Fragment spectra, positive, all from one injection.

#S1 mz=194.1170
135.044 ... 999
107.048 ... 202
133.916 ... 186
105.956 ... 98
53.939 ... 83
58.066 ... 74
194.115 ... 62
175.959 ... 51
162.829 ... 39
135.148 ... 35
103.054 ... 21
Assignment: Losses from the precursor: C3H9N to 135.044. Best ion formula, uncertain: C11H16NO2+. The call may need more than this one scan. (p = 0.67).

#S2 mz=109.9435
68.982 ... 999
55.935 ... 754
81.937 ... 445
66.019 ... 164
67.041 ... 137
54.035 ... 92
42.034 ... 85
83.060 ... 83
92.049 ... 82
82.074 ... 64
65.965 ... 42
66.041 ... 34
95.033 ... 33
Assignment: Likely inorganic or metal-containing ion. (p = 0.80).

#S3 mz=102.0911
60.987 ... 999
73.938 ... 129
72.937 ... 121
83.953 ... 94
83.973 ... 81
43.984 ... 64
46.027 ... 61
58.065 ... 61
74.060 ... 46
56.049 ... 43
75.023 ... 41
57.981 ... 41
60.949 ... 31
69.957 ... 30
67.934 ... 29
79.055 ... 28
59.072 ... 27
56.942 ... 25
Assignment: Best ion formula, uncertain: C5H12NO+. The call may need more than this one scan. Much of the strong signal is not assigned to this ion.

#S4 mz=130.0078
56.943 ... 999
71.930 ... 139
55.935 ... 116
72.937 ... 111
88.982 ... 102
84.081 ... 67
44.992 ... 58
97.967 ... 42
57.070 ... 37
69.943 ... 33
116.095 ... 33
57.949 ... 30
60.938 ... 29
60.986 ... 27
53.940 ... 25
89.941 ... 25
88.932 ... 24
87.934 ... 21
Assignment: Likely inorganic or metal-containing ion. (p = 0.80).

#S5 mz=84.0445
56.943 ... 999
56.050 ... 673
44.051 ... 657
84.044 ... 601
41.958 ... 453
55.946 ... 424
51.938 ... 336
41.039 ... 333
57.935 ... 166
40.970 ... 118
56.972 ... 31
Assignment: Losses from the precursor: CO to 56.050, HNCO to 41.039. Low-mass fragments fit 56.050 C3H6N+, 41.039 C3H5+. Formula: undetermined. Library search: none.

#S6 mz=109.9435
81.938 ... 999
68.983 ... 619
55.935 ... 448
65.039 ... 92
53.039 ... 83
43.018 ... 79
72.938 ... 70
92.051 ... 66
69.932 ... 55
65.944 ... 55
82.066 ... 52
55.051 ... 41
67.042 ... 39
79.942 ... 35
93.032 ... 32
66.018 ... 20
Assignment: Likely inorganic or metal-containing ion. (p = 0.80).

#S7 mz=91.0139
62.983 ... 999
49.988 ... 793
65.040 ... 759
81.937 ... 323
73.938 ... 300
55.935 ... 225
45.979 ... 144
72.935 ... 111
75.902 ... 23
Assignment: Likely inorganic or metal-containing ion. (p = 0.80).

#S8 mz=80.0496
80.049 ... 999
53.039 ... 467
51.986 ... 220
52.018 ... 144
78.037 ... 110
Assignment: Losses from the precursor: HCN to 53.039, C2H4 to 52.018. Best ion formula, uncertain: C5H6N+. The call may need more than this one scan. (p = 0.58).
Ranked candidates for C5H5N [M+H]+: Pyridine, c1ccncc1 0.32; something else 0.68

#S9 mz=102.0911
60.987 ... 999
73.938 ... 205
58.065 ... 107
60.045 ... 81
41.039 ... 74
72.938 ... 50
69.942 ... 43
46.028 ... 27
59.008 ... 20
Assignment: Low-mass fragments fit 60.045 C2H6NO+, 58.065 C3H8N+. Formula: undetermined. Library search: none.

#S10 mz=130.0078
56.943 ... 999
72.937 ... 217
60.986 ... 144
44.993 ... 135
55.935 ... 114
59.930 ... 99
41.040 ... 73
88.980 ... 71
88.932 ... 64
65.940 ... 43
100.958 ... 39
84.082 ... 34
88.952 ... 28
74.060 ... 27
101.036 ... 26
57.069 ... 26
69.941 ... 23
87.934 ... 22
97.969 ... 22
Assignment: Likely inorganic or metal-containing ion. (p = 0.80).

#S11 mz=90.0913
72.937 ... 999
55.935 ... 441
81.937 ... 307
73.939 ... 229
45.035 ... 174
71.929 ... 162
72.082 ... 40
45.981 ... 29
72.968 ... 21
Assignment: Best ion formula, uncertain: C4H12NO+. The call may need more than this one scan. Much of the strong signal is not assigned to this ion.

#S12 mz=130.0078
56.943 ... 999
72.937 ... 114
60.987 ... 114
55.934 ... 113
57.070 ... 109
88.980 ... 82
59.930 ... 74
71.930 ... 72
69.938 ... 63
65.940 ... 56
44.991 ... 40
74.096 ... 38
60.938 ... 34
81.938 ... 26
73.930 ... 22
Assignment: Likely inorganic or metal-containing ion. (p = 0.80).

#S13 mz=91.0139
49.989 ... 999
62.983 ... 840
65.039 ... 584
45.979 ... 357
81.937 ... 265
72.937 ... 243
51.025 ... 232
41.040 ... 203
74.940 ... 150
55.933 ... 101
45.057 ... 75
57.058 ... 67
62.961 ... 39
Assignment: Likely inorganic or metal-containing ion. (p = 0.80).

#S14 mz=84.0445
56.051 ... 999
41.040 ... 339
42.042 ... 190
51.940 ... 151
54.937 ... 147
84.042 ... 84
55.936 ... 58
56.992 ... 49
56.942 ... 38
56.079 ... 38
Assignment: Losses from the precursor: CO to 56.051, HNCO to 41.040. Formula: undetermined. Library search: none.

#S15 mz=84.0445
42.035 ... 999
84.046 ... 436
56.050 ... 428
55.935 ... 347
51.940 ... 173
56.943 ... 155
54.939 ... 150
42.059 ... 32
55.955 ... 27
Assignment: Losses from the precursor: CO to 56.050, C2H2O to 42.035. Low-mass fragments fit 56.050 C3H6N+. Formula: undetermined. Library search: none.

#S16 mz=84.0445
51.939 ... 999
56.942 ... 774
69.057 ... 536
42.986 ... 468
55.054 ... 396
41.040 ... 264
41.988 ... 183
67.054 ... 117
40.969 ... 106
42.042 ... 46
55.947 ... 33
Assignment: Losses from the precursor: HNCO to 41.040. Formula: undetermined. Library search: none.

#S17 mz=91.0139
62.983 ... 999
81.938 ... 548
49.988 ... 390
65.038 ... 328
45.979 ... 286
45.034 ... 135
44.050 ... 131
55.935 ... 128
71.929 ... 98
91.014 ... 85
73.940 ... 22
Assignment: Likely inorganic or metal-containing ion. (p = 0.80).

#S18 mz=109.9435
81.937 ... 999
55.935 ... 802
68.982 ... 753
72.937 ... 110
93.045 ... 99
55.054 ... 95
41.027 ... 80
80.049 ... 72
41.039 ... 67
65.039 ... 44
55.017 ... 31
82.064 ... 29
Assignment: Likely inorganic or metal-containing ion. (p = 0.80).

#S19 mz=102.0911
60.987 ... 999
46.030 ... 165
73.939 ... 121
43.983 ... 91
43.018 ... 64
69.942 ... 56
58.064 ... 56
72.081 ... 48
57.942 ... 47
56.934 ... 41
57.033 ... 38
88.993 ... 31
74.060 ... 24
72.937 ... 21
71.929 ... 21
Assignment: Best ion formula, uncertain: C5H12NO+. The call may need more than this one scan. Much of the strong signal is not assigned to this ion.

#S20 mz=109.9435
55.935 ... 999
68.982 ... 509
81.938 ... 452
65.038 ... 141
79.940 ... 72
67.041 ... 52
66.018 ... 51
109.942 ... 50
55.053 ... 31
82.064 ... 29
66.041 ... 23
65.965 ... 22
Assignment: Likely inorganic or metal-containing ion. (p = 0.80).

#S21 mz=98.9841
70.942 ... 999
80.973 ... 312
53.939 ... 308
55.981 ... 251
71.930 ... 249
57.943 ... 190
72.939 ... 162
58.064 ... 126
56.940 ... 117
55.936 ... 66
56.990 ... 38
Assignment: Likely inorganic or metal-containing ion. (p = 0.80).

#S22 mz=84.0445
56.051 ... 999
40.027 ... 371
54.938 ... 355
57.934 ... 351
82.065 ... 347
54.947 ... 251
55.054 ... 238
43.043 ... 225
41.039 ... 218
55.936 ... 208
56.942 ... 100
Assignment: Losses from the precursor: CO to 56.051, HNCO to 41.039. Formula: undetermined. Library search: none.

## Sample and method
Species: Homo sapiens
Acquired on: 6545 Q-TOF LC/MS
Title: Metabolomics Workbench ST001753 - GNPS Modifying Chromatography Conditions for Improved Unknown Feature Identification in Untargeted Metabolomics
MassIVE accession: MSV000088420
